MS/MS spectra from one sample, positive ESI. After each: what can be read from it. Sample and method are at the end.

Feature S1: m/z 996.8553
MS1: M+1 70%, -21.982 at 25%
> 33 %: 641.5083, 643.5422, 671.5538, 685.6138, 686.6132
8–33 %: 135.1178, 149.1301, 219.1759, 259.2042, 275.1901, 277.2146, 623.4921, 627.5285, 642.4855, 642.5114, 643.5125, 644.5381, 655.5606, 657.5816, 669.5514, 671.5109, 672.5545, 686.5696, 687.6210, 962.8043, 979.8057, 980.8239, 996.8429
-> Composition C63H114NO7+; not identified further. This scan alone may not settle the call. Observed at 8.4 min. Collision energy 20.

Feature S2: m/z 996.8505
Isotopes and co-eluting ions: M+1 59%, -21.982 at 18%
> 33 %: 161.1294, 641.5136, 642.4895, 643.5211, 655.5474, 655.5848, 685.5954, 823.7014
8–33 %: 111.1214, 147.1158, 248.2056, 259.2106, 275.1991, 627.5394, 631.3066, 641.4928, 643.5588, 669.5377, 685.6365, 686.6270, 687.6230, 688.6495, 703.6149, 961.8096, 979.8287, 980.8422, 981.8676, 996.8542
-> Composition C63H114NO7+; not identified further. This scan alone may not settle the call. Observed at 8.4 min. Collision energy 20.

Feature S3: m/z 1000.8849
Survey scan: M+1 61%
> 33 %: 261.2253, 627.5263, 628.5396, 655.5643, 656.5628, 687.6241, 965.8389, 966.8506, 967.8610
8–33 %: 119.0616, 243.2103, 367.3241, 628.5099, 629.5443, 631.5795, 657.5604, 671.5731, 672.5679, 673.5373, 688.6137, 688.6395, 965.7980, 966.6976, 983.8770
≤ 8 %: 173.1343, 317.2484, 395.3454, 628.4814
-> Composition C63H118NO7+; not identified further. Observed at 8.3 min. Collision energy 20.

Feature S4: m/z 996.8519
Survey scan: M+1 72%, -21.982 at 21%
> 33 %: 259.2040, 641.5019 [C40H67NO5+•], 641.5325 [C38H73O7+], 643.5234, 669.5400, 671.5594 [C43H75O5+], 685.6198
8–33 %: 123.1242, 137.1220, 167.1053, 275.1962, 613.4794, 642.5222 [C41H70O5+•], 644.4952, 644.5371 [C41H72O5+•], 655.5581, 655.6065, 657.5889, 670.5511 [C43H74O5+•], 672.5485, 686.6201 [C45H82O4+•], 687.6106 [C41H83O7+], 687.6479 [C42H87O6+], 703.6116 [C44H81NO5+•], 979.7783, 979.8320 [C63H111O7+ (loss of NH3)], 980.8102, 981.8674
-> Composition C63H114NO7+; not identified further. This scan alone may not settle the call. Observed at 8.4 min. Collision energy 20.

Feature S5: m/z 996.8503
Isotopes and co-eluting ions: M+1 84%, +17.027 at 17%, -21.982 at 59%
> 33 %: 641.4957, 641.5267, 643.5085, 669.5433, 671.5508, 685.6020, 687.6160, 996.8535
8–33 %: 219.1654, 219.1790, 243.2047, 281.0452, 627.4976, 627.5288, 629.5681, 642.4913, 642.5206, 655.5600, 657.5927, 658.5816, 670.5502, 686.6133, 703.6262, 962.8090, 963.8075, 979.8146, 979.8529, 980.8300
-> Composition C63H114NO7+; not identified further. This scan alone may not settle the call. Observed at 8.3 min. Collision energy 20.

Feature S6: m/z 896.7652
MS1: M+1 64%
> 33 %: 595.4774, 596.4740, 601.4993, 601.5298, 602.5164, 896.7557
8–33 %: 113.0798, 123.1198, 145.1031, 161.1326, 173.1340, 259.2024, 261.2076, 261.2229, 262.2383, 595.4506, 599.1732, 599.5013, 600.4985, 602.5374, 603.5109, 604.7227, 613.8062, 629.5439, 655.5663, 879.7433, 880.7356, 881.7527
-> Neutral losses: NH3 to 879.7433. Small ions: 161.1326 C12H17+. Observed at 8.4 min. Collision energy 20.

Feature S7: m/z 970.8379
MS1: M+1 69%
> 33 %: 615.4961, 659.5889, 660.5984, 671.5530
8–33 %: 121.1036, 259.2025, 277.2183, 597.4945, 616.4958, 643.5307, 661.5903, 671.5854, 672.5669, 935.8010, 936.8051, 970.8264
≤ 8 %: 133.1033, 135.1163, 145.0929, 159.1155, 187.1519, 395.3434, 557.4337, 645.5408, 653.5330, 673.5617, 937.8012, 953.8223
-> Composition C61H112NO7+; not identified further. This scan alone may not settle the call. Observed at 8.3 min. Collision energy 20.

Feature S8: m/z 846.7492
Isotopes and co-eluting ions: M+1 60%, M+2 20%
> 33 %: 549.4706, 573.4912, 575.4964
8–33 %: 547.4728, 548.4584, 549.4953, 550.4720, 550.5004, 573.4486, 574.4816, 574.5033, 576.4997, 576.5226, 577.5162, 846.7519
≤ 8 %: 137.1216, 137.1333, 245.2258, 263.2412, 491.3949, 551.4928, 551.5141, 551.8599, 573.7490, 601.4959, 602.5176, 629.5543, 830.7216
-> Composition C53H100NO6+; not identified further. This scan alone may not settle the call. Observed at 8.4 min. Collision energy 20.

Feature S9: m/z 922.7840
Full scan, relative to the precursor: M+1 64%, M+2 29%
> 33 %: 595.4717 [C39H63O4+], 625.5247, 627.5328 [C41H71O4+], 628.5369, 922.7833 [precursor]
8–33 %: 109.1016 [C8H13+], 162.0507, 261.2235, 596.4719, 597.4802, 598.4946 [C39H66O4+•], 599.5044 [C39H67O4+], 626.5060, 629.5289, 905.7310, 905.7664, 906.7302, 906.7562 [C58H100NO6+ (loss of CH4)]
≤ 8 %: 108.1016, 121.0989, 121.1065, 123.1174 [C9H15+], 159.1176 [C12H15+], 317.2481 [C21H33O2+], 569.4896, 625.4907, 629.5635 [C45H73O+], 888.7562
-> Composition C59H104NO6+; not identified further. This scan alone may not settle the call. Observed at 8.3 min. Collision energy 20.

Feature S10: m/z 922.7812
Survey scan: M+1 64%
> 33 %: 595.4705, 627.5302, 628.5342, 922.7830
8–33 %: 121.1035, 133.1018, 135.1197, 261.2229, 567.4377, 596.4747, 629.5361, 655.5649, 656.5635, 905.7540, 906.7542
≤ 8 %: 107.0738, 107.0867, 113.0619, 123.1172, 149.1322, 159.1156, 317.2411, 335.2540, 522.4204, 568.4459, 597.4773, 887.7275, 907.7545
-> Composition C59H104NO6+; not identified further. This scan alone may not settle the call. Observed at 8.4 min. Collision energy 20.

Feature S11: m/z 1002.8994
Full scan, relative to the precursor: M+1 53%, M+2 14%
> 33 %: 629.5566, 657.5825, 685.6087, 687.6147, 966.8493, 967.8621, 968.8659
8–33 %: 261.2229, 627.5247, 630.5413, 631.5669, 632.5597, 655.5545, 656.5724, 657.4707, 658.5787, 658.6080, 659.5837, 686.6095, 688.6049, 689.6218, 965.8551, 966.8969, 969.8723
≤ 8 %: 293.3604, 659.6062, 841.7028, 949.8581
-> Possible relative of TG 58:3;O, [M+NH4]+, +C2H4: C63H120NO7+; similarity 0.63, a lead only. Observed at 8.4 min. Collision energy 20.

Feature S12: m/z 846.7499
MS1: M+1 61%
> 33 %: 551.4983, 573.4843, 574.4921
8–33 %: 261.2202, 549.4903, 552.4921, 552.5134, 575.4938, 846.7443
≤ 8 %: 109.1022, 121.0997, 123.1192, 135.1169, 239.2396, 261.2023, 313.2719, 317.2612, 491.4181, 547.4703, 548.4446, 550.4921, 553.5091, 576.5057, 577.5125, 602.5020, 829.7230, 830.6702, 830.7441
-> Composition C53H100NO6+; not identified further. This scan alone may not settle the call. Observed at 8.4 min. Collision energy 20.

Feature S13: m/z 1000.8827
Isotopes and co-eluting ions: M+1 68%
> 33 %: 261.2212 [C18H29O+], 627.5322 [C41H71O4+], 655.5618, 965.8464, 966.8507 [C62H112NO6+ (loss of CH6O)], 967.8625
8–33 %: 243.2133, 395.3476, 628.5280 [C40H70NO4+], 629.5402 [C40H71NO4+•], 656.5771 [C43H76O4+•], 657.5760, 672.5633, 685.6027 [C44H79NO4+•], 687.6087, 687.6386, 688.6122, 688.6378 [C45H84O4+•], 948.8486
≤ 8 %: 121.1015 [C9H13+], 317.2505, 601.5161 [C39H69O4+], 629.5771, 630.5666 [C37H76NO6+], 631.5709, 671.5616 [C43H75O5+], 769.5192, 947.8298
-> Composition C63H118NO7+; not identified further. Observed at 8.3 min. Collision energy 20.

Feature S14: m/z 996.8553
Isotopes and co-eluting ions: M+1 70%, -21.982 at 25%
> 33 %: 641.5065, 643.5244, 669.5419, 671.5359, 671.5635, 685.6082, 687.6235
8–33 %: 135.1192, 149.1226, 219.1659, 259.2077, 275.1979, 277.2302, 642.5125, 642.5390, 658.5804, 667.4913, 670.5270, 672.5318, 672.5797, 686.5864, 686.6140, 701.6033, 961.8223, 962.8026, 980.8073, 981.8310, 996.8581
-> Composition C63H114NO7+; not identified further. This scan alone may not settle the call. Observed at 8.4 min. Collision energy 20.

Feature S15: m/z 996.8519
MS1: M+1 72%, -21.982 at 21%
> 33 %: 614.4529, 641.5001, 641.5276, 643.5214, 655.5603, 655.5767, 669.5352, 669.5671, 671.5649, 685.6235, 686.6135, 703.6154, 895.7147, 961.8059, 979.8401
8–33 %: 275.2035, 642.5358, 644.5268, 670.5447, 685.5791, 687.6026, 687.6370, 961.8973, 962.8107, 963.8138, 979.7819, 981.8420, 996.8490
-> Composition C63H114NO7+; not identified further. This scan alone may not settle the call. Observed at 8.4 min. Collision energy 20.

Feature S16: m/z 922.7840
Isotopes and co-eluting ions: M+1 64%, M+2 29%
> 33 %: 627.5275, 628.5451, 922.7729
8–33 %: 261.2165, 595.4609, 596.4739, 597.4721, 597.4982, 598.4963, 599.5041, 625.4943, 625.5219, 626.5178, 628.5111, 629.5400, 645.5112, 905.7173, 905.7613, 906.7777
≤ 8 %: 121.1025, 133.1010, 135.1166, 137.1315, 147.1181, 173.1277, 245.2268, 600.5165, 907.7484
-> Ion formula probably C59H104NO6+. Observed at 8.3 min. Collision energy 20.

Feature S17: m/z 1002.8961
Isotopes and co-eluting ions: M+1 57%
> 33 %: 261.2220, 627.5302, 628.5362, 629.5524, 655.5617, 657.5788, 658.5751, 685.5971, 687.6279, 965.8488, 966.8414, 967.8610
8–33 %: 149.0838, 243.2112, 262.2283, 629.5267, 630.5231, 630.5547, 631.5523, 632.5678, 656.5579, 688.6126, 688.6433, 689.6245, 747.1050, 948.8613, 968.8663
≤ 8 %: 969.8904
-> Ion formula probably C63H118NO7+. What was isolated is the M+2 isotope of that ion. Observed at 8.4 min. Collision energy 20.

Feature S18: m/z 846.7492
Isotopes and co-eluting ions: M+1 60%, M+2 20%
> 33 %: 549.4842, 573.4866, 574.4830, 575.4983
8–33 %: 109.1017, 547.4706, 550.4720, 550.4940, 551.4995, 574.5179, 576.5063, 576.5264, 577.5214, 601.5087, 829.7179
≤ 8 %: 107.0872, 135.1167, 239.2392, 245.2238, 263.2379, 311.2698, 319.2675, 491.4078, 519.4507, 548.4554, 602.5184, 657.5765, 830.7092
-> Composition C53H100NO6+; not identified further. Observed at 8.4 min. Collision energy 20.

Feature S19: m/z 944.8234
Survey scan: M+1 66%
> 33 %: 260.1587, 589.4826 [C37H65O5+], 633.5834 [C41H77O4+], 634.5895
8–33 %: 109.0954, 185.1428, 205.1563, 259.1997, 259.2111, 397.3692 [C25H49O3+], 531.4293 [C33H57NO4+•], 575.4828, 575.5105, 591.4682, 591.5032, 597.4957, 603.5411, 615.4782, 616.5033 [C39H68O5+•], 634.5611 [C36H76NO7+], 661.6232, 671.5639 [C43H75O5+], 672.5621, 673.6022 [C43H79NO4+•], 725.2025, 909.7960, 927.7809, 929.7908
-> Ion formula probably C59H110NO7+. Observed at 8.3 min. Collision energy 20.

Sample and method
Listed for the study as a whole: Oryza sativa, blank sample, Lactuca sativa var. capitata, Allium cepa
Acquired on: Waters Xevo G2 Q-Tof
Sample: organism: Brassica napus; tissue: seed
Title: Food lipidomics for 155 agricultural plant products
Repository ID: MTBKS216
